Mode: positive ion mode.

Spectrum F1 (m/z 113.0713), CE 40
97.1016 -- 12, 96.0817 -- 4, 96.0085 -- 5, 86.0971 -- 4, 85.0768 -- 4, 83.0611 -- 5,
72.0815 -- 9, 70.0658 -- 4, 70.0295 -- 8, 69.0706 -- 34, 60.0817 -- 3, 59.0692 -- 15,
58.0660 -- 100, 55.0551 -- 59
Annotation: Ion formula probably C5H9N2O+. The call may need more than this one scan. The spectrum may be mixed. tR 11.6 min.
Annotated peaks: 55.0551 = C4H7+ loss of CH2N2O | 58.0660 = C3H8N+ loss of C2HNO | 70.0295 = C3H4NO+ loss of C2H5N | 70.0658 = C4H8N+ loss of HNCO | 83.0611 = C4H7N2+ loss of CH2O | 85.0768 = C4H9N2+ loss of CO

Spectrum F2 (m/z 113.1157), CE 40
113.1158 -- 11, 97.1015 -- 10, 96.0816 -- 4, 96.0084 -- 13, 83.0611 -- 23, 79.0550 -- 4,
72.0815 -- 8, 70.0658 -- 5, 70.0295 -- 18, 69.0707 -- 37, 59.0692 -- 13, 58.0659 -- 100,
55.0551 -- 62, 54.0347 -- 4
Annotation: Ion formula probably C7H14N+. What was isolated is the M+1 isotope of that ion. The spectrum may be mixed. tR 11.5 min.

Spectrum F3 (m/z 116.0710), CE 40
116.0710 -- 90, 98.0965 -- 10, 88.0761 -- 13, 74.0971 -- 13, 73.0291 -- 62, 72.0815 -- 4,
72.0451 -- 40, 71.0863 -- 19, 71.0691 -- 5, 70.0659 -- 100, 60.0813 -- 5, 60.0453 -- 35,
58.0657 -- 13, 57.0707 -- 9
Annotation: Likely formula C5H9NO2 ([M+H]+, ion C5H10NO2+). The spectrum may be mixed. tR 11.6 min.
Annotated peaks: 57.0707 = C4H9+ loss of CHNO2 | 58.0657 = C3H8N+ loss of C2H2O2 | 60.0453 = C2H6NO+ loss of C3H4O | 60.0813 = C3H10N+ loss of C2O2 | 70.0659 = C4H8N+ loss of CH2O2 | 72.0451 = C3H6NO+ loss of C2H4O | 72.0815 = C4H10N+ loss of CO2 | 73.0291 = C3H5O2+ loss of C2H5N | 88.0761 = C4H10NO+ loss of CO | 116.0710 = C5H10NO2+ (precursor)
Chance of each structure for C5H9NO2 [M+H]+: 0.10 Proline, O=C(O)C1CCCN1 | 0.05 N-(3-oxo-propylidenyl)-ethanolamine, O=CCC=NCCO | 0.05 N-ethenyl-N-(2-hydroxyethyl)formamide, C=CN(C=O)CCO | 0.03 1-(aziridin-1-yl)ethyl formate, CC(OC=O)N1CC1 | 0.77 other

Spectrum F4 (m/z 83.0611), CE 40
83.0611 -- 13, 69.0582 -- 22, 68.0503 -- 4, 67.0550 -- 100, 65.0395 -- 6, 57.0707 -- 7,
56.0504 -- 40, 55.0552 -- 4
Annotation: Neutral losses: HCN to 56.0504. By mass alone: 56.0504 C3H6N+. No confident formula. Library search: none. tR 11.8 min.

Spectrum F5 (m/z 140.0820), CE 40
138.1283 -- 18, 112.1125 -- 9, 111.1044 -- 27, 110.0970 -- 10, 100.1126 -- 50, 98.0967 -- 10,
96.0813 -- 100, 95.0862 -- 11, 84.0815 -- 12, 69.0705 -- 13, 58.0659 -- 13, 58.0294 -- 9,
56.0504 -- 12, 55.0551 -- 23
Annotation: The ion is C6H10N3O+. The spectrum may be mixed. tR 11.5 min.

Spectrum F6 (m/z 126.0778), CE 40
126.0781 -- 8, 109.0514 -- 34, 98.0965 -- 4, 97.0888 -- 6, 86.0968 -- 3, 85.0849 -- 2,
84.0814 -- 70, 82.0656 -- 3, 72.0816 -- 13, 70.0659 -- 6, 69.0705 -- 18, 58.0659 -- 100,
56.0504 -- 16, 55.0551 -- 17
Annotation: Likely formula C4H7N5 ([M+H]+, ion C4H8N5+). The spectrum may be mixed. tR 11.9 min.
Annotated peaks: 109.0514 = C4H5N4+ loss of NH3 | 126.0781 = C4H8N5+ (precursor)
Chance of each structure for C4H7N5 [M+H]+: 0.16 2-(1H-imidazol-5-yl)guanidine, NC(N)=Nc1cnc[nH]1 | 0.10 2,4,6-Triaminopyrimidine, Nc1cc(N)nc(N)n1 | 0.04 4-amino-1H-imidazole-5-carboximidamide, N=C(N)c1[nH]cnc1N | 0.70 other

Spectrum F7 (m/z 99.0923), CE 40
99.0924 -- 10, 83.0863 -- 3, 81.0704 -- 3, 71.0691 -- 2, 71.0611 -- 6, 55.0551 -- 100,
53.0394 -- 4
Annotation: Ion formula probably C5H11N2+. tR 11.9 min.
Annotated peaks: 55.0551 = C4H7+ loss of CH4N2 | 71.0611 = C3H7N2+ loss of C2H4 | 99.0924 = C5H11N2+ (precursor)

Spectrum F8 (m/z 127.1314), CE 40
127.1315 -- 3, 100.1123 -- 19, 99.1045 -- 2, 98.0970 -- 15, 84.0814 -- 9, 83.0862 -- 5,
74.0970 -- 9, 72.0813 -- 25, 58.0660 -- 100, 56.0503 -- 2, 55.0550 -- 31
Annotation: Ion formula probably C8H16N+. What was isolated is the M+1 isotope of that ion. The spectrum may be mixed. tR 11.9 min.

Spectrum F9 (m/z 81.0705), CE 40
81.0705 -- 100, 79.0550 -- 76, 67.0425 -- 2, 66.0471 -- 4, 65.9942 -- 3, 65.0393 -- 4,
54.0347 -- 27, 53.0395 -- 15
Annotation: The ion is C6H9+. tR 11.5 min.

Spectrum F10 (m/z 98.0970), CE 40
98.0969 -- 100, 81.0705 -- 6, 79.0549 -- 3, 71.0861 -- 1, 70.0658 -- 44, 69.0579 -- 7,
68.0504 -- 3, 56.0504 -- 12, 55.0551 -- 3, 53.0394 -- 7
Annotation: Likely formula C6H11N ([M+H]+, ion C6H12N+). tR 11.7 min.
Annotated peaks: 53.0394 = C4H5+ loss of C2H7N | 55.0551 = C4H7+ loss of C2H5N | 56.0504 = C3H6N+ loss of C3H6 | 68.0504 = C4H6N+ loss of C2H6 | 70.0658 = C4H8N+ loss of C2H4 | 81.0705 = C6H9+ loss of NH3 | 98.0969 = C6H12N+ (precursor)

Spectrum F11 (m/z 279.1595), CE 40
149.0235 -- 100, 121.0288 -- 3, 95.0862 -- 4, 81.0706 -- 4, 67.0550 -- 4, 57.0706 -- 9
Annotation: [M+H]+ of C16H22O4; a weak lead is Dibutyl phthalate, CCCCOC(=O)c1ccccc1C(=O)OCCCC or something close to it. Likely class: Benzene and substituted derivatives. tR 11.6 min.
Annotated peaks: 57.0706 = C4H9+ | 67.0550 = C5H7+ | 95.0862 = C7H11+ | 149.0235 = C8H5O3+
Chance of each structure for C16H22O4 [M+H]+: 0.67 Dibutyl phthalate, CCCCOC(=O)c1ccccc1C(=O)OCCCC | 0.08 Diisobutyl phthalate, CC(C)COC(=O)c1ccccc1C(=O)OCC(C)C | 0.25 other

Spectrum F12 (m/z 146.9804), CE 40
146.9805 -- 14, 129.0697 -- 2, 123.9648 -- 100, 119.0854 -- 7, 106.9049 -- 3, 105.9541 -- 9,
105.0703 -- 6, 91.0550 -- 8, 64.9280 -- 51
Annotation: Reads as inorganic or metal-containing ion. tR 11.4 min.

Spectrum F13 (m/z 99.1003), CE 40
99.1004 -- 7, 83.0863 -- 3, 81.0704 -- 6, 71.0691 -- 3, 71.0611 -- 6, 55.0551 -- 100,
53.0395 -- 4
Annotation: No confident formula. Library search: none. The spectrum may be mixed. tR 11.8 min.

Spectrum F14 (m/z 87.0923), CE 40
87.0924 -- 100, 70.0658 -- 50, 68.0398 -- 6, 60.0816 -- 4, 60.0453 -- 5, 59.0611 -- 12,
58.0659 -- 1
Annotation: Neutral losses: NH3 to 70.0658, C2H4 to 59.0611. Candidate ion formulas, none certain: C4H11N2+ (score 0.85, explains 75%). If right, neutral C4H10N2, [M+H]+. If C4H11N2+: fragments: 70.0658 C4H8N+, 60.0816 C3H10N+, 59.0611 C2H7N2+. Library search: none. tR 11.7 min.

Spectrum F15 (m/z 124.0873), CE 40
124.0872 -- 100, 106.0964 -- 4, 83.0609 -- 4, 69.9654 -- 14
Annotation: The ion is C6H10N3+. A better scan would help confirm this. tR 11.6 min.

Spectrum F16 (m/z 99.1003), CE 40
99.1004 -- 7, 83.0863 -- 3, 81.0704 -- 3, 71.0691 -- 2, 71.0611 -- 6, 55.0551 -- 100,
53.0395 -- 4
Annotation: No confident formula. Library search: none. The spectrum may be mixed. tR 11.5 min.

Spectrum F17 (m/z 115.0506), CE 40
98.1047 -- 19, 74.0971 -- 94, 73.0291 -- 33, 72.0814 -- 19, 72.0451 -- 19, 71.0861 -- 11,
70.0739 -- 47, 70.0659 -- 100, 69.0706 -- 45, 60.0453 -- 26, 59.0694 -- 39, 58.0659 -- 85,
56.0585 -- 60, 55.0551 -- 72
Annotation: By mass alone: 73.0291 C3H5O2+, 72.0451 C3H6NO+, 60.0453 C2H6NO+. No confident formula. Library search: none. The spectrum may be mixed. tR 11.9 min.

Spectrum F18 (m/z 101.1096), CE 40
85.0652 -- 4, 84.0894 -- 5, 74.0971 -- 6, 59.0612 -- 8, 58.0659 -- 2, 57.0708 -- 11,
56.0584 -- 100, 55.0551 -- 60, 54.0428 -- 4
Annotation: By mass alone: 74.0971 C4H12N+, 59.0612 C2H7N2+, 57.0708 C4H9+, 55.0551 C4H7+. No confident formula. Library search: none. The spectrum may be mixed. tR 11.9 min.

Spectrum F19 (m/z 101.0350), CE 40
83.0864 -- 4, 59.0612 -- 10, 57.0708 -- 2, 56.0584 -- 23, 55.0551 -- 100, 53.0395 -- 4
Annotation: Ion formula probably C3H5N2O2+. The spectrum may be mixed. tR 11.5 min.

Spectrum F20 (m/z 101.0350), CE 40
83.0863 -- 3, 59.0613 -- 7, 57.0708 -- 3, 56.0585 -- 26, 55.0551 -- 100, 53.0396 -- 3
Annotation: Ion formula probably C3H5N2O2+. The spectrum may be mixed. tR 11.9 min.

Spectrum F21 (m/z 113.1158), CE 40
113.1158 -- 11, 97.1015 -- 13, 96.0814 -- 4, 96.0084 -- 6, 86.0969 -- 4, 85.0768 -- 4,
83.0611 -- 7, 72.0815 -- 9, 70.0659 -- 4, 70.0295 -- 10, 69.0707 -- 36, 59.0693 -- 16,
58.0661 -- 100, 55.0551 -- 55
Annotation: Ion formula probably C7H14N+. What was isolated is the M+1 isotope of that ion. The spectrum may be mixed. tR 11.9 min.

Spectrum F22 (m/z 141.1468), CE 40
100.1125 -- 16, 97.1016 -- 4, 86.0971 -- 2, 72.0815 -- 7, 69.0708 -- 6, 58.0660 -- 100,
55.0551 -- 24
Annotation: The ion is C9H18N+. What was isolated is the M+1 isotope of that ion. The spectrum may be mixed. tR 11.6 min.

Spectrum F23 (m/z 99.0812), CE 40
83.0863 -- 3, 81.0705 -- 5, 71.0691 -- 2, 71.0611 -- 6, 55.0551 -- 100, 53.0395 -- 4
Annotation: Likely formula C6H10O ([M+H]+, ion C6H11O+). The spectrum may be mixed. tR 11.9 min.
Annotated peaks: 55.0551 = C4H7+ loss of C2H4O | 81.0705 = C6H9+ loss of H2O
Chance of each structure for C6H10O [M+H]+: 0.41 Mesityl oxide, CC(=O)C=C(C)C | 0.05 2-Methyl-2-pentenal, CCC=C(C)C=O | 0.03 4-Methyl-2-pentenal, CC(C)C=CC=O | 0.51 other

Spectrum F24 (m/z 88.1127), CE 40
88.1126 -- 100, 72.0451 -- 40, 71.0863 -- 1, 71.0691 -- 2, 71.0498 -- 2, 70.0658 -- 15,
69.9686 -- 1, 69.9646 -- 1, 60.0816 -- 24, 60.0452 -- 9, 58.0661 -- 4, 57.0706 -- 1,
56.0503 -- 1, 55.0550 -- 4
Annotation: Ion formula probably C5H14N+. The call may need more than this one scan. The spectrum may be mixed. tR 11.5 min.

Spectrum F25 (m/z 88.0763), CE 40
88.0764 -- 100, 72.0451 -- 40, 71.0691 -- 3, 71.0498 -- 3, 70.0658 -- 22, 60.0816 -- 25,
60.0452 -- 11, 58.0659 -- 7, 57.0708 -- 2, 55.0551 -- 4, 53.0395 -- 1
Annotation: Likely formula C4H9NO ([M+H]+, ion C4H10NO+). tR 11.6 min.
Annotated peaks: 58.0659 = C3H8N+ loss of CH2O | 60.0452 = C2H6NO+ loss of C2H4 | 60.0816 = C3H10N+ loss of CO | 70.0658 = C4H8N+ loss of H2O | 71.0498 = C4H7O+ loss of NH3 | 72.0451 = C3H6NO+ loss of CH4 | 88.0764 = C4H10NO+ (precursor)
Chance of each structure for C4H9NO [M+H]+: 0.17 Dimethylacetamide, CC(=O)N(C)C | 0.13 Isobutyramide, CC(C)C(N)=O | 0.07 Butyramide, CCCC(N)=O | 0.06 2-methylazetidin-2-ol, CC1(O)CCN1 | 0.04 2-amino-2-methylcyclopropan-1-ol, CC1(N)CC1O | 0.53 other

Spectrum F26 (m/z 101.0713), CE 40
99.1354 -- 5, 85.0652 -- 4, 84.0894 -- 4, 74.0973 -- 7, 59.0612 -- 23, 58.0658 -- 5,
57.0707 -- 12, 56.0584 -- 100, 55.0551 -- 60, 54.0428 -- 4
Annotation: Likely formula C4H8N2O ([M+H]+, ion C4H9N2O+). The spectrum may be mixed. tR 11.8 min.

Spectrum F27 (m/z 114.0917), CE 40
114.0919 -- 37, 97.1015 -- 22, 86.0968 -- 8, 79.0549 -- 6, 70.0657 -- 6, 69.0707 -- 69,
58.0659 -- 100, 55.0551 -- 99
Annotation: [M+H]+ of C6H11NO, probably Caprolactam, OC1=NCCCCC1. The spectrum may be mixed. tR 11.8 min.
Annotated peaks: 55.0551 = C4H7+ loss of C2H5NO | 58.0659 = C3H8N+ loss of C3H4O | 69.0707 = C5H9+ loss of CH3NO | 70.0657 = C4H8N+ loss of C2H4O | 79.0549 = C6H7+ loss of H2O + NH3 | 86.0968 = C5H12N+ loss of CO | 114.0919 = C6H12NO+ (precursor)
Chance of each structure for C6H11NO [M+H]+: 0.77 Caprolactam, OC1=NCCCCC1 | 0.23 other

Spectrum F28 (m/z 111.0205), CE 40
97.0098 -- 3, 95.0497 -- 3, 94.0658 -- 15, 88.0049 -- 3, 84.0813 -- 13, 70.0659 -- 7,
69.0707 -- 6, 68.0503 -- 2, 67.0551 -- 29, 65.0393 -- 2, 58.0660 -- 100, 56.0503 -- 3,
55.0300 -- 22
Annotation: By mass alone: 55.0300 C2H3N2+. No confident formula. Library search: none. The spectrum may be mixed. tR 11.8 min.

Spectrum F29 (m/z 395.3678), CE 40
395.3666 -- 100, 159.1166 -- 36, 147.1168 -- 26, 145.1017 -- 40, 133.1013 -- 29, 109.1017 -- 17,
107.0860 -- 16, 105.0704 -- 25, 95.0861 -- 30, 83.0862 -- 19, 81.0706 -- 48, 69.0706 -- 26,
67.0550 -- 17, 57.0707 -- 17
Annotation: Likely formula C29H50O2 ([M+H-2H2O]+, ion C29H47+). Likely class: Steroids and steroid derivatives. tR 11.7 min.
Annotated peaks: 57.0707 = C4H9+ | 67.0550 = C5H7+ | 69.0706 = C5H9+ | 81.0706 = C6H9+ | 83.0862 = C6H11+ | 95.0861 = C7H11+ | 105.0704 = C8H9+ | 107.0860 = C8H11+ | 109.1017 = C8H13+ | 133.1013 = C10H13+ | 145.1017 = C11H13+ | 147.1168 = C11H15+ | 159.1166 = C12H15+ | 395.3666 = C29H47+ (precursor)

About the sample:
Organism or sample type: Mus musculus
Instrument: ABI Sciex 5600 TripleTOF
Preparation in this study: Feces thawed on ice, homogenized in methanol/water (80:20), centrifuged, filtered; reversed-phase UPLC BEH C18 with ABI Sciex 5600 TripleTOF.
Material: Feces
Treatment: ovariectomy plus saline injection
Sample: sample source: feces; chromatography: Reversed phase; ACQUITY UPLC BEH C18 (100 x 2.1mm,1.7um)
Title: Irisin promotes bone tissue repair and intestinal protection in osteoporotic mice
